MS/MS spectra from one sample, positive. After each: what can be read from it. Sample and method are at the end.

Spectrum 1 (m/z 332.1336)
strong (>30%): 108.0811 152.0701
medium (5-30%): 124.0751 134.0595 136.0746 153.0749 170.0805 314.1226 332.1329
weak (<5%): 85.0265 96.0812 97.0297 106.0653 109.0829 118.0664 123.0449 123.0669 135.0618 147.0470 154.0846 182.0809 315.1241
Mass differences fit H2O to 314.1226, C6H12O6 to 152.0701. Fragments: 314.1226 C14H20NO7+, 152.0701 C8H10NO2+, 108.0811 C7H10N+. Tentatively Pyridoxine + O-Hex, Cc1ncc(COC2OC(CO)C(O)C(O)C2O)c(CO)c1O or a related isomer (C14H21NO8, [M+H]+). Class: Pyridines and derivatives. Observed at 0.6 min.
Possible structures for C14H21NO8 [M+H]+ (probability): Pyridoxine + O-Hex, Cc1ncc(COC2OC(CO)C(O)C(O)C2O)c(CO)c1O: 24% | Cc1ncc(COCC2OC(O)C(O)C(O)C2O)c(CO)c1O: 6% | Cc1ncc(COC2(CO)OC(CO)C(O)C2O)c(CO)c1O: 4% | other: 66%

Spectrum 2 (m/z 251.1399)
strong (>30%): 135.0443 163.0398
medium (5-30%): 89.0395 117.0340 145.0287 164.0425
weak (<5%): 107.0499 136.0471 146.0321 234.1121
Tentatively Caffeoyl putrescin, NCCCCNC(=O)C=Cc1ccc(O)c(O)c1 or a related isomer (C13H18N2O3, [M+H]+). This scan alone may not settle the call. Observed at 3.8 min.

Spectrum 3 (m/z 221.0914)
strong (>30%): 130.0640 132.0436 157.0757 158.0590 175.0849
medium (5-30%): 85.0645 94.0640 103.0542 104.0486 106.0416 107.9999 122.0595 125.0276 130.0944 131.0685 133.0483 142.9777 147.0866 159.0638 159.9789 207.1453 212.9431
Mass differences fit CH2O2 + H2O to 157.0757. Tentatively Oxindolylalanine, NC(CC1C(=O)Nc2ccccc21)C(=O)O (C11H12N2O3, [M+H]+). This scan alone may not settle the call. Observed at 1.9 min.
Possible structures for C11H12N2O3 [M+H]+ (probability): Oxindolylalanine, NC(CC1C(=O)Nc2ccccc21)C(=O)O: 51% | 2-amino-3-(3-hydroxyindol-3-yl)propanoic acid, NC(CC1(O)C=Nc2ccccc21)C(=O)O: 3% | other: 46%

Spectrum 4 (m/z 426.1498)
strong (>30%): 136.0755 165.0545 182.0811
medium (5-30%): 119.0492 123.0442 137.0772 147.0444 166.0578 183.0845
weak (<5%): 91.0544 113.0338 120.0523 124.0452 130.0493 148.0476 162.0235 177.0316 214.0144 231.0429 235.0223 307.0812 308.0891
By mass alone: 123.0442 C7H7O2+. Tentative formulas, best first: C18H24N3O9+ (91% of fragment height). Top candidate: [M+H]+ of C18H23N3O9. Observed at 0.7 min.

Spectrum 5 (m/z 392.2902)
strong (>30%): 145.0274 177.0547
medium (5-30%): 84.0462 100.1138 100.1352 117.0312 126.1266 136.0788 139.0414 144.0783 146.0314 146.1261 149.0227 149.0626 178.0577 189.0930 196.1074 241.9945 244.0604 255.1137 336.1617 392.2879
C22H38N3O3+; most likely C22H37N3O3 as [M+H]+. No structure assigned. This scan alone may not settle the call. Observed at 4.0 min.
Possible structures for C22H37N3O3 [M+H]+ (probability): COc1cc(C=CC(=O)N(CCCCN(C)C)CCCCN(C)C)ccc1O (in silico): 19% | other: 81%

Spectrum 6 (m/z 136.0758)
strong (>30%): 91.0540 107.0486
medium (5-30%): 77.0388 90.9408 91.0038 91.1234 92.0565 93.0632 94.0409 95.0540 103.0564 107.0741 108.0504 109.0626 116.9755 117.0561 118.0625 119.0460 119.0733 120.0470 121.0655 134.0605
Mass differences fit CH3NO to 91.0540. Composition C8H10NO+; not identified further. This scan alone may not settle the call. Observed at 0.7 min.

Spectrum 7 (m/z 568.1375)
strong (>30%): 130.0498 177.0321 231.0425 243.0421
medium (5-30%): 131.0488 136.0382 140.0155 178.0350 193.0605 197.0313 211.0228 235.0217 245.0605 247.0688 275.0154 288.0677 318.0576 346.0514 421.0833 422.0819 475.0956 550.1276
Mass differences fit H2O to 550.1276. By mass alone: 130.0498 C5H8NO3+. Tentative formulas, best first: C27H26N3O9S+ (100% of fragment height). Observed at 3.5 min.

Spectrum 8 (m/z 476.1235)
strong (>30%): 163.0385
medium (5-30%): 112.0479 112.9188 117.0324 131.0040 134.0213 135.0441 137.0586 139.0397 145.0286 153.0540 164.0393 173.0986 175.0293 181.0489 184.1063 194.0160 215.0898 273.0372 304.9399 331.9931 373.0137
Tentative composition C19H26NO11S+. This scan alone may not settle the call. Observed at 2.2 min.

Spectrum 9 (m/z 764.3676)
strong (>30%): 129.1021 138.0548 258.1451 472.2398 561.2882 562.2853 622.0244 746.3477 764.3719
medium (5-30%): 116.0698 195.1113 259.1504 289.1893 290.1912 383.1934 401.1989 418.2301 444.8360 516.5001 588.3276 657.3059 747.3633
Mass differences fit C8H13NO5 to 561.2882. By mass alone: 116.0698 C5H10NO2+. Observed at 3.6 min.

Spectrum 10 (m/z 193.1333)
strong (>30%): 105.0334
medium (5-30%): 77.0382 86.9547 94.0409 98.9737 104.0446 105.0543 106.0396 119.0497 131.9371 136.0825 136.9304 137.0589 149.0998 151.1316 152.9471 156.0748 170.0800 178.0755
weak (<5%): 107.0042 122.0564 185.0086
Fragment formulas: 119.0497 C8H7O+, 105.0334 C7H5O+, 77.0382 C6H5+. C11H17N2O+; most likely C11H16N2O as [M+H]+. No structure assigned. Observed at 2.9 min.
Possible structures for C11H16N2O [M+H]+ (probability): Aminobutyl benzamide, NCCCCNC(=O)c1ccccc1: 5% | N-(1-aminoethyl)-N-ethylbenzamide, CCN(C(=O)c1ccccc1)C(C)N: 5% | other: 90%

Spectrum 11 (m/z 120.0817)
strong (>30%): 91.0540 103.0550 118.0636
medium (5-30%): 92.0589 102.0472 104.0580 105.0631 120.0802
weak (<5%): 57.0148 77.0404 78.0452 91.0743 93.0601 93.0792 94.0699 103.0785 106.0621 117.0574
Mass differences fit NH3 to 103.0550. By mass alone: 103.0550 C8H7+, 91.0540 C7H7+. Often a marker: 91.0540 (benzyl or tropylium); isomers are possible. Observed at 1.3 min.

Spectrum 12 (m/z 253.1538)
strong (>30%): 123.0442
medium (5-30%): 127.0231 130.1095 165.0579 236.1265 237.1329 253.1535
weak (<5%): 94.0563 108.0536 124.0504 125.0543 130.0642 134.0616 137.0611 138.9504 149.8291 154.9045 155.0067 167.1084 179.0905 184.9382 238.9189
Mass differences fit NH3 to 236.1265. C13H21N2O3+; most likely C13H20N2O3 as [M+H]+. No structure assigned. This scan alone may not settle the call. Observed at 1.9 min.
Possible structures for C13H20N2O3 [M+H]+ (probability): N-(4-aminobutyl)-3-(3,4-dihydroxyphenyl)propanimidic acid, NCCCCNC(=O)CCc1ccc(O)c(O)c1: 12% | other: 88%

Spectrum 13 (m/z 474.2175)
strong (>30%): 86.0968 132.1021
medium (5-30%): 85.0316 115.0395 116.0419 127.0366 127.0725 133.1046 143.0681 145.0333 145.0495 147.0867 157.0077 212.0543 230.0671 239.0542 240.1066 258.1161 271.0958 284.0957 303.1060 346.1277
By mass alone: 132.1021 C6H14NO2+, 115.0395 C5H7O3+, 86.0968 C5H12N+. Often a marker: 86.0968 (leucine or isoleucine immonium); isomers are possible. Observed at 0.5 min.

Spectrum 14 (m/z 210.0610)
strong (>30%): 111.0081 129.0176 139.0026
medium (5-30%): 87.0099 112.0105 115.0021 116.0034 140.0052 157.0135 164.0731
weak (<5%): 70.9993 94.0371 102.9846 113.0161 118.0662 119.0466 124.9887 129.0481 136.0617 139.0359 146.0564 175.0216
Main product ions: 129.0176 C5H5O4+, 111.0081 C5H3O3+. Likely Citric acid, O=C(O)CC(O)(CC(=O)O)C(=O)O (C6H8O7, [M+NH4]+). Class: Carboxylic acids and derivatives. Observed at 0.5 min.
Possible structures for C6H8O7 [M+NH4]+ (probability): Citric acid, O=C(O)CC(O)(CC(=O)O)C(=O)O: 77% | other: 23%

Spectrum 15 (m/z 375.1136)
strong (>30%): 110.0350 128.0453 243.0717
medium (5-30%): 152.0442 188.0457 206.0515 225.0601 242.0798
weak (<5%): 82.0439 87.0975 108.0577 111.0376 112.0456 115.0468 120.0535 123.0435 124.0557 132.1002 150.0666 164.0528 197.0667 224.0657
Mass differences fit C5H8O4 to 243.0717. Fragment formulas: 188.0457 C9H6N3O2+, 128.0453 C4H6N3O2+, 110.0350 C4H4N3O+. C13H19N4O9+; most likely C13H18N4O9 as [M+H]+. No structure assigned. Observed at 1.9 min.
Possible structures for C13H18N4O9 [M+H]+ (probability): Nc1c(C(=O)NC(CC(=O)O)C(=O)O)ncn1C1OC(CO)C(O)C1O: 43% | Nc1nc(C2OC(CO)C(O)C2O)[nH]c1C(=O)NC(CC(=O)O)C(=O)O: 4% | other: 53%

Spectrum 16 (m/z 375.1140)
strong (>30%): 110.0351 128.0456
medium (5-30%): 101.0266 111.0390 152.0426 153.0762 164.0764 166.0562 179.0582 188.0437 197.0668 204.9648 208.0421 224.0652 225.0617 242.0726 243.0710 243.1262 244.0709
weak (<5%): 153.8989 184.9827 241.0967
Mass differences fit C5H8O4 to 243.0710. Assigned ions: 244.0709 C12H10N3O3+, 225.0617 C8H9N4O4+, 224.0652 C9H10N3O4+, 197.0668 C7H9N4O3+, 128.0456 C4H6N3O2+, 110.0351 C4H4N3O+. C13H19N4O9+; most likely C13H18N4O9 as [M+H]+. No structure assigned. Class: Purine nucleosides. Observed at 1.8 min.
Possible structures for C13H18N4O9 [M+H]+ (probability): Nc1c(C(=O)NC(CC(=O)O)C(=O)O)ncn1C1OC(CO)C(O)C1O: 43% | NC(CC(=O)O)C(=O)OCC1OC(n2ccc(NO)nc2=O)C(O)C1O: 3% | other: 54%

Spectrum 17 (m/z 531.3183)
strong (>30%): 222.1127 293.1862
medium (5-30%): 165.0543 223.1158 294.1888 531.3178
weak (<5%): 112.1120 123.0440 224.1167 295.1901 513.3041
Fragments: 293.1862 C16H25N2O3+, 222.1127 C12H16NO3+, 165.0543 C9H9O3+. Likely Kukoamine A, O=C(CCc1ccc(O)c(O)c1)NCCCNCCCCNCCCNC(=O)CCc1ccc(O)c(O)c1 (C28H42N4O6, [M+H]+). Class: Phenols. Observed at 4.1 min.
Possible structures for C28H42N4O6 [M+H]+ (probability): Kukoamine A, O=C(CCc1ccc(O)c(O)c1)NCCCNCCCCNCCCNC(=O)CCc1ccc(O)c(O)c1: 80% | Kukoamine B, NCCCN(CCCCNCCCNC(=O)CCc1ccc(O)c(O)c1)C(=O)CCc1ccc(O)c(O)c1: 14% | other: 6%

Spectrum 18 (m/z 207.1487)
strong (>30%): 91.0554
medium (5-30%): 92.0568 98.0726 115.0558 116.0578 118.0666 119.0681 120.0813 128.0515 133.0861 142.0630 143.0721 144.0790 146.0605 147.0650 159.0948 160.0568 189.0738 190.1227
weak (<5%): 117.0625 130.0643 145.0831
Mass differences fit NH3 to 190.1227. Composition C12H19N2O+; not identified further. This scan alone may not settle the call. Observed at 3.7 min.

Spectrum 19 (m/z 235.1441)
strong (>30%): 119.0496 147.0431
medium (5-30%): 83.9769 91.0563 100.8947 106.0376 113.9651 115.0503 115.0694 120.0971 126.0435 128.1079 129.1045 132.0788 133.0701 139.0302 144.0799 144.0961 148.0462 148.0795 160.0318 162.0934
Fragment formulas: 147.0431 C9H7O2+, 144.0799 C10H10N+, 119.0496 C8H7O+, 115.0503 C4H7N2O2+. [M+H]+ of C13H18N2O2; probably Coumaroyl putrescin, NCCCCNC(=O)C=Cc1ccc(O)cc1 or a near isomer. Observed at 4.0 min.
Possible structures for C13H18N2O2 [M+H]+ (probability): Coumaroyl putrescin, NCCCCNC(=O)C=Cc1ccc(O)cc1: 45% | other: 55%

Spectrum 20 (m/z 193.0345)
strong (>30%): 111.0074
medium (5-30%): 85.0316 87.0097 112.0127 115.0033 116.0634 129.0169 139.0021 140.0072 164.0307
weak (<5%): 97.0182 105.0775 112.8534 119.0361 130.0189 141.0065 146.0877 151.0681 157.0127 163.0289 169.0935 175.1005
Mass differences fit 3 H2O to 139.0021. Likely Citric acid, O=C(O)CC(O)(CC(=O)O)C(=O)O (C6H8O7, [M+H]+). Class: Carboxylic acids and derivatives. This scan alone may not settle the call. Observed at 0.5 min.
Possible structures for C6H8O7 [M+H]+ (probability): Citric acid, O=C(O)CC(O)(CC(=O)O)C(=O)O: 81% | other: 19%

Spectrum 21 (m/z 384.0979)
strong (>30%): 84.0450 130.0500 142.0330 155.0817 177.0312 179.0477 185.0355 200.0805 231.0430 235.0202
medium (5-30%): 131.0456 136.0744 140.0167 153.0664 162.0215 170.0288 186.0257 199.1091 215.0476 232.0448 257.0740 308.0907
By mass alone: 130.0500 C5H8NO3+, 84.0450 C4H6NO+. Often a marker: 84.0450 (glutamate or glutamine fragment); isomers are possible. Observed at 3.7 min.

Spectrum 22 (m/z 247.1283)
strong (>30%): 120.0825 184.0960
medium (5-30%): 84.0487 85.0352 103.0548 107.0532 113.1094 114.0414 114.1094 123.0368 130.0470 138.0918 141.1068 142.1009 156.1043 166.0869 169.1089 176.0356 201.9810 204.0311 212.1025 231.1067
Tentative composition C10H19N2O5+. This scan alone may not settle the call. Much of the strong signal is not assigned to this ion. Observed at 1.4 min.

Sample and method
Source: Solanum tuberosum
MS platform: maXis Impact
Preparation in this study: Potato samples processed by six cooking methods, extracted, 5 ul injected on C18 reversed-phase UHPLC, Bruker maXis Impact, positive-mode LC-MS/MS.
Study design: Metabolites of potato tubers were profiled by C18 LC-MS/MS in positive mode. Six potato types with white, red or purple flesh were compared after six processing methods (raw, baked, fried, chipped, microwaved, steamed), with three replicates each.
Flesh color: Purple
Treatment: raw (unprocessed)
Material: potato tuber
Strain: All Blue
Method: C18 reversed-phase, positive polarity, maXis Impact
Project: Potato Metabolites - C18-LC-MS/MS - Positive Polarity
